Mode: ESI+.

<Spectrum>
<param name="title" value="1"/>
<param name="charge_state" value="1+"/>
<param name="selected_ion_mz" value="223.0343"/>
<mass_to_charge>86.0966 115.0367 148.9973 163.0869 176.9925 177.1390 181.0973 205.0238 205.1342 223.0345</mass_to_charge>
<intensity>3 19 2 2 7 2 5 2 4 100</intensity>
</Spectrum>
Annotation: Mass differences fit H2O to 205.0238, C2H6O to 176.9925. Retention time: 587 s.

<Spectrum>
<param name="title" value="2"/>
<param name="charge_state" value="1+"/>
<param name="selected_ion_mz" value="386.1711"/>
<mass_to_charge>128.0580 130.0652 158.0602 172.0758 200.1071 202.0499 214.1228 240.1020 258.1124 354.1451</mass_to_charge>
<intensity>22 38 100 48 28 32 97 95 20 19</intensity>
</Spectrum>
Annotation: Likely formula C20H23N3O5 ([M+H]+, ion C20H24N3O5+). (p = 0.85). Retention time: 583 s.
Fragment ions: m/z 354.1451 C19H20N3O4+ (loss of CH4O); m/z 258.1124 C15H16NO3+; m/z 240.1020 C15H14NO2+; m/z 214.1228 C14H16NO+; m/z 202.0499 C11H8NO3+; m/z 200.1071 C13H14NO+; m/z 172.0758 C11H10NO+; m/z 158.0602 C10H8NO+; m/z 130.0652 C9H8N+

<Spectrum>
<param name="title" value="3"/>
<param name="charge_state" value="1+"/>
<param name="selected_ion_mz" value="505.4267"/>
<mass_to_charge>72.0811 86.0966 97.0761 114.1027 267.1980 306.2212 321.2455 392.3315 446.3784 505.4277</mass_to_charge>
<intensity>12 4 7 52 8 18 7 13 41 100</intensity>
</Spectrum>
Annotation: Tentative formulas, best first: C33H53N4+ (100% of fragment height). The first would be C33H52N4 as [M+H]+. If C33H53N4+: assigned ions: 446.3784 C32H48N+, 392.3315 C28H42N+, 306.2212 C22H28N+, 114.1027 C5H12N3+, 97.0761 C5H9N2+, 86.0966 C5H12N+, 72.0811 C4H10N+. Retention time: 587 s.

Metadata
Species: Ampelomyces
Instrument: Q Exactive
Preparation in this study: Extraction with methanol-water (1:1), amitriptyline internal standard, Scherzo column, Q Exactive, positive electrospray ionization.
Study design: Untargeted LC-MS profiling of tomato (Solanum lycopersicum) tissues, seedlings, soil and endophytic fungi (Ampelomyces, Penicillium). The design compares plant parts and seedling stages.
Extract: methanol-water (1:1)
Method: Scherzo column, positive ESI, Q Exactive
Time: 24 h
Material: fungal Mycelia
Dataset: Tomato Endophyte Positive Mode
Tags: Tomato, Endophyte
Accession: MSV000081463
